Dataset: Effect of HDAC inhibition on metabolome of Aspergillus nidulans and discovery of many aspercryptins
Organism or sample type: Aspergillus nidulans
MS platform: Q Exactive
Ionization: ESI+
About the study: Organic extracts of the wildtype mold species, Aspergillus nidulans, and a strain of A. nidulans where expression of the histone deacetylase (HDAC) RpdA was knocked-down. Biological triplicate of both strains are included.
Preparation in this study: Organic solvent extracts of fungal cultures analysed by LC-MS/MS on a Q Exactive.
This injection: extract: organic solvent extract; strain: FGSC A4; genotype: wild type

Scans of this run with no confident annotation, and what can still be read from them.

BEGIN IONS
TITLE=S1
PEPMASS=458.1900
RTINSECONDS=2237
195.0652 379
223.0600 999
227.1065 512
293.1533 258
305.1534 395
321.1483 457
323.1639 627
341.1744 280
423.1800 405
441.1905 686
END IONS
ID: Reads as calcium adduct ion (CaC16H36NO11+).

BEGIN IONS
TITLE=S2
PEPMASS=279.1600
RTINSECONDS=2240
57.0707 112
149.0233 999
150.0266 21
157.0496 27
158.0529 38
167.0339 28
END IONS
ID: Ion C16H23O4+, likely [M+H]+ of C16H22O4; structure open. Likely class: Benzene and substituted derivatives.
Assigned peaks: 149.0233 C8H5O3+; 57.0707 C4H9+
Structure candidates for C16H22O4 [M+H]+, most likely first: Dibutyl phthalate, CCCCOC(=O)c1ccccc1C(=O)OCCCC (0.30); Diisobutyl phthalate, CC(C)COC(=O)c1ccccc1C(=O)OCC(C)C (0.11); none of these (0.59)

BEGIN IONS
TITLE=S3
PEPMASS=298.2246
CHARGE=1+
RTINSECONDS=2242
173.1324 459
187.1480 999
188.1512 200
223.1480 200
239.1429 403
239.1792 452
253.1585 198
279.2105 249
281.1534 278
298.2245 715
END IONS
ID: Ion formula probably C21H29O+. What was isolated is the M+1 isotope of that ion.

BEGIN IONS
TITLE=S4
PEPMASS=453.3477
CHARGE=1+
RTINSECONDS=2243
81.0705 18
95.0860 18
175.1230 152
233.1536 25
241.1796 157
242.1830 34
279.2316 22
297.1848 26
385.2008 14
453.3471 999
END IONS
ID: By mass alone: 95.0860 C7H11+, 81.0705 C6H9+.

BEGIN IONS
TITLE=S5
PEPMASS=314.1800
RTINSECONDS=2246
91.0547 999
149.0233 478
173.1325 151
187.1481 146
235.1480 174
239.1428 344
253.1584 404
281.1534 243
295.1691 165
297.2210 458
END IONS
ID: By mass alone: 91.0547 C7H7+.

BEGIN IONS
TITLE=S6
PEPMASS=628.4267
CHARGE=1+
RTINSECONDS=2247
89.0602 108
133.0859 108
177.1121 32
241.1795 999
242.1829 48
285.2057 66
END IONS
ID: Ion C30H62NO12+, likely [M+NH4]+ of C30H58O12; structure open.
Assigned peaks: 241.1795 C14H25O3+; 133.0859 C6H13O3+; 89.0602 C4H9O2+

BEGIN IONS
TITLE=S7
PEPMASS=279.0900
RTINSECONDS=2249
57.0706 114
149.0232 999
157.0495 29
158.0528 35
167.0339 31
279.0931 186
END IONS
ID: By mass alone: 57.0706 C4H9+. Candidate ion formulas, none certain: C11H19O6S+ (score 0.30, explains 85%).

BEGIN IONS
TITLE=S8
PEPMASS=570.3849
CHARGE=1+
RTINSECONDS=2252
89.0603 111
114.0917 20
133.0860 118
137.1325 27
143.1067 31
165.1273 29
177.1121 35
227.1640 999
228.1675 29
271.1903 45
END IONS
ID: Candidate ion formulas, none certain: C27H56NO11+ (score 0.80, explains 87%). Top candidate: [M+NH4]+ of C27H52O11. Assuming C27H56NO11+: peaks explained: 271.1903 C15H27O4+, 227.1640 C13H23O3+, 133.0860 C6H13O3+, 89.0603 C4H9O2+.

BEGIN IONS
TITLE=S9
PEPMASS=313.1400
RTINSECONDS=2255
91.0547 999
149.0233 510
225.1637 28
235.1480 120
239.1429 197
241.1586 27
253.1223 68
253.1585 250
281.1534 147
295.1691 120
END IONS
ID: By mass alone: 91.0547 C7H7+. Candidate ion formulas, none certain: C14H21N2O6+ (score 0.13, explains 38%).

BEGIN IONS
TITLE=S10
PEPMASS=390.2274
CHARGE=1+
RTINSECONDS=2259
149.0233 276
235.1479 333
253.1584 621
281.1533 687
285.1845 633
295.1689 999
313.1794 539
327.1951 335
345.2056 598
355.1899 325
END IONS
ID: Ion C22H32NO5+, likely [M+NH4]+ of C22H28O5; structure open.

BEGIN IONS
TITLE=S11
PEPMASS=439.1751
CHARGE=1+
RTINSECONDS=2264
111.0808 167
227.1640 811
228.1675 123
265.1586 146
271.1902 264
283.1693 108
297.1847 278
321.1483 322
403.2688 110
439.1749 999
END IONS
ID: Ion formula probably C25H27O7+.

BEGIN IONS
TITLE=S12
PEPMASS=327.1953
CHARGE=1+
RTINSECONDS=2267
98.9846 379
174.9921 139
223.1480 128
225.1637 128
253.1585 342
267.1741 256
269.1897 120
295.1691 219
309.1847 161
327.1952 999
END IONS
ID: Ion formula C21H27O3+; adduct and structure open.
Assigned peaks: 327.1952 precursor; 309.1847 C21H25O2+; 295.1691 C20H23O2+; 269.1897 C19H25O+; 267.1741 C19H23O+; 253.1585 C18H21O+; 225.1637 C17H21+; 223.1480 C17H19+

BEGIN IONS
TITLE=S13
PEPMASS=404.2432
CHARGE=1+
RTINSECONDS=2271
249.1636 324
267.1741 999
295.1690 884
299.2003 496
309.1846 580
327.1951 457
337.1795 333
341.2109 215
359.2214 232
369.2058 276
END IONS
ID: Ion C23H34NO5+, likely [M+NH4]+ of C23H30O5; structure open. Likely class: Prenol lipids.
Assigned peaks: 369.2058 C23H29O4+; 359.2214 C22H31O4+; 341.2109 C22H29O3+; 299.2003 C20H27O2+; 295.1690 C20H23O2+; 267.1741 C19H23O+
Structure candidates for C23H30O5 [M+NH4]+, most likely first: C=C1CC23CC1(C)CCC2C12CCC(C(C)=O)C(C)(C(=O)O1)C2C3C(=O)OC (0.18); C=C1CC23CC1CCC2C12CCC(OC(C)=O)C(C)(C(=O)C1)C2C3C(=O)OC (0.03); none of these (0.79)

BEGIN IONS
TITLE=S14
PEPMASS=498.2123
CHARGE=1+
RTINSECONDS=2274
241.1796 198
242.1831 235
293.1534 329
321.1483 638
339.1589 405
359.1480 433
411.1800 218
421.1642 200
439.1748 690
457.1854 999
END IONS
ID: Candidate ion formulas, none certain: C27H32NO8+ (score 0.79, explains 85%). Assuming C27H32NO8+: peaks explained: 457.1854 C25H29O8+, 439.1748 C25H27O7+, 421.1642 C25H25O6+, 411.1800 C24H27O6+, 339.1589 C21H23O4+, 321.1483 C21H21O3+, 293.1534 C20H21O2+, 241.1796 C14H25O3+.

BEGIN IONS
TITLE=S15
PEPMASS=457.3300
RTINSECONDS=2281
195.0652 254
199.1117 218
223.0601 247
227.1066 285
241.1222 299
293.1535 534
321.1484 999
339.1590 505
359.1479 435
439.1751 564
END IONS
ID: Ion formula probably C29H45O4+. This ion alone may not settle the call. Some main peaks are unassigned, so the spectrum may be mixed.
